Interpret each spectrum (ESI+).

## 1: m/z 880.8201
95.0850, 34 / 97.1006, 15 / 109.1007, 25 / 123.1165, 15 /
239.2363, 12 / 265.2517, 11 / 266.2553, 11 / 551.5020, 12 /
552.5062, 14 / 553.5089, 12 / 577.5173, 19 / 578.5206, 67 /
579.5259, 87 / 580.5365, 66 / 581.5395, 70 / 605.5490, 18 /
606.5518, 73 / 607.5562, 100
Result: Fragments with one fitting formula: 123.1165 C9H15+, 109.1007 C8H13+, 97.1006 C7H13+, 95.0850 C7H11+. Retention 72.8 min.

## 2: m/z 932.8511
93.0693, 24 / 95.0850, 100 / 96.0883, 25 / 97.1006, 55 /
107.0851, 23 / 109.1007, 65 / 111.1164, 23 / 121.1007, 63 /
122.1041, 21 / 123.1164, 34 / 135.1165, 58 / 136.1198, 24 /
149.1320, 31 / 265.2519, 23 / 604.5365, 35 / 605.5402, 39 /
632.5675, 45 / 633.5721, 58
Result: Tentative composition C59H112NO6+. Retention 72.8 min.

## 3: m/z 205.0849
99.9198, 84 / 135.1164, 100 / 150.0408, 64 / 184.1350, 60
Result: Tentative composition C12H13O3+. A better scan would help confirm this. Retention 72.9 min.

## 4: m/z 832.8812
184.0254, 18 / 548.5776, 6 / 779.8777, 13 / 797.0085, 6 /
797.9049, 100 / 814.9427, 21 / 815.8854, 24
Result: Tentative composition C56H114NO2+. A better scan would help confirm this. Much of the strong signal is not assigned to this ion. Retention 73.0 min.

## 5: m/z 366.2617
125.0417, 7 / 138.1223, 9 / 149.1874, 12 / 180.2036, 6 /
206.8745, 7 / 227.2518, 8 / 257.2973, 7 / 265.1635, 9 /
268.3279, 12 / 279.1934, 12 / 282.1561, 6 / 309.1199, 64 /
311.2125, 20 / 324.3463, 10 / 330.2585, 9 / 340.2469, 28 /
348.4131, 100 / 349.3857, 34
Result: Tentative composition C21H36NO4+. Much of the strong signal is not assigned to this ion. Retention 73.0 min.

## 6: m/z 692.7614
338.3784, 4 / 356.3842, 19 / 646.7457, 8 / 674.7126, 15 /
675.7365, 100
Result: Reads as inorganic or metal-containing ion. A better scan would help confirm this. Estimated probability 0.77. Retention 73.1 min.

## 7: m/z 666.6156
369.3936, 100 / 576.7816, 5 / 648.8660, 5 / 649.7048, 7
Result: Composition C45H80NO2+; not identified further. Class: Steroids and steroid derivatives. A better scan would help confirm this. Estimated probability 0.95. Retention 73.3 min.

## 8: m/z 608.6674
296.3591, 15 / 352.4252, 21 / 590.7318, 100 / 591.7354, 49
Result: Tentative composition C41H86NO+. Retention 73.4 min.

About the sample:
Species: Homo sapiens
Mass spectrometer: LTQ Orbitrap Velos
Sample metadata: time: 0 h; material: primary human microvascular endothelial cells; treatment: mock infection; method: lipidomics, positive mode, HSS T3 column, LTQ Orbitrap Velos; extract: MPLEx chloroform phase (lipids)
Study: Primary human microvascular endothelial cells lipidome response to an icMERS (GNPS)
Tags: omics, lipidomics, MERS-CoV
